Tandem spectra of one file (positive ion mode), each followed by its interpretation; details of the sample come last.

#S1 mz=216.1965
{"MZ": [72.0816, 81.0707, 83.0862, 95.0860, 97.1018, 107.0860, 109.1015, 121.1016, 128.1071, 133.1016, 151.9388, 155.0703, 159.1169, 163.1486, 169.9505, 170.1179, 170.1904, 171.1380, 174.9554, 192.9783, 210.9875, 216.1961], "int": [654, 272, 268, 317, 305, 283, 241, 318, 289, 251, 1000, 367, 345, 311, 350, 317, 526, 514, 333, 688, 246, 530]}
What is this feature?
Neutral losses: C2H7N to 171.1380, CH2O2 to 170.1904. Peaks explained: 171.1380 C10H19O2+, 170.1904 C11H24N+. Ion formula probably C12H26NO2+. Elutes at 202 s.

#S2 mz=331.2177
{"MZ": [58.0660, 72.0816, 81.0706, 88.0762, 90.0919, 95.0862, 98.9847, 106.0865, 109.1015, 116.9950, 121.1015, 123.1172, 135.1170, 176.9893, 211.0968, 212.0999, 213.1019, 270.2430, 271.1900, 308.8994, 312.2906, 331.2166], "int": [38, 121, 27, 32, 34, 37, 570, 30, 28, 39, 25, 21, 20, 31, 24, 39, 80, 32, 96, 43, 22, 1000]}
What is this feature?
By mass alone: 106.0865 C4H12NO2+, 95.0862 C7H11+, 90.0919 C4H12NO+, 88.0762 C4H10NO+, 72.0816 C4H10N+, 58.0660 C3H8N+. No formula scored well. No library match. Elutes at 203 s.

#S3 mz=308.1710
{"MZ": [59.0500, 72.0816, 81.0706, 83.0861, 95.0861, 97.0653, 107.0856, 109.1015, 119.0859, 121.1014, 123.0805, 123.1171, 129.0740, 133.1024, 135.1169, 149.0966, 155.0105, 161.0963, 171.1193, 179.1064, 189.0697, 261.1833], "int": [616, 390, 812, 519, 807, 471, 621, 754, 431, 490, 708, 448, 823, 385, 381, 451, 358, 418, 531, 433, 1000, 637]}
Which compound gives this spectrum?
Ion formula probably C13H26NO7+. The call may need more than this one scan. Elutes at 203 s.

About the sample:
Organism: Mus musculus
MS platform: Q Exactive Plus
Strain: Neuro-2a
Material: cells
Treatment: acetamiprid
Title: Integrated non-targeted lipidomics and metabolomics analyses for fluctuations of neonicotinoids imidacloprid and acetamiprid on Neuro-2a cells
